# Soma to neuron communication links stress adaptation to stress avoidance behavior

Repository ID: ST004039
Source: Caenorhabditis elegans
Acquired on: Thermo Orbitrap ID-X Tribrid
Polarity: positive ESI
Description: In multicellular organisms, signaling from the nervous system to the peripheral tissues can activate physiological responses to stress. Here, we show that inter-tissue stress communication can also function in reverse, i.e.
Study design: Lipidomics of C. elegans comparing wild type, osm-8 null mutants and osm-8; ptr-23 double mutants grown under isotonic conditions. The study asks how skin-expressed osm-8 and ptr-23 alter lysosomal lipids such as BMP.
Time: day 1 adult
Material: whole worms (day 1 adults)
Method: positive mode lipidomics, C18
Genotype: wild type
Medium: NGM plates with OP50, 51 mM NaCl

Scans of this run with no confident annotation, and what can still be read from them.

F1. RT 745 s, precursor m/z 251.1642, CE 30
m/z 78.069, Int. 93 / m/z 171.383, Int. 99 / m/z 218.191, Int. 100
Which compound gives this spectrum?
Ion formula probably C15H23O3+. This scan alone may not settle the call. Much of the strong signal is not assigned to this ion.

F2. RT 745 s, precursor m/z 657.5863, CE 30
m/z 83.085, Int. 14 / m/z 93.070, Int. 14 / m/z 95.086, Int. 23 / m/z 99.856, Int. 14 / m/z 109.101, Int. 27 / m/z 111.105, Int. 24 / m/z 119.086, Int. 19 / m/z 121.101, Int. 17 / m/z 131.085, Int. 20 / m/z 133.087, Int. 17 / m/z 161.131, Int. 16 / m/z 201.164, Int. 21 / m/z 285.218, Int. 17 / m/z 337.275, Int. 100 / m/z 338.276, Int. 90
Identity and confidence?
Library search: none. No formula scored well. Low-mass fragments fit 131.085 C10H11+, 121.101 C9H13+, 119.086 C9H11+, 109.101 C8H13+, 95.086 C7H11+, 83.085 C6H11+. The spectrum may be mixed.

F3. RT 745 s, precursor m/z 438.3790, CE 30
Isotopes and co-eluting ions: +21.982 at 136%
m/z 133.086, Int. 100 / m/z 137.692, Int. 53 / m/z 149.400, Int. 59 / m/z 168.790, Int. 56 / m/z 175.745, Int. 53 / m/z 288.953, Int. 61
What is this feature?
Ion formula probably C23H52NO6+. This scan alone may not settle the call. Much of the strong signal is not assigned to this ion.
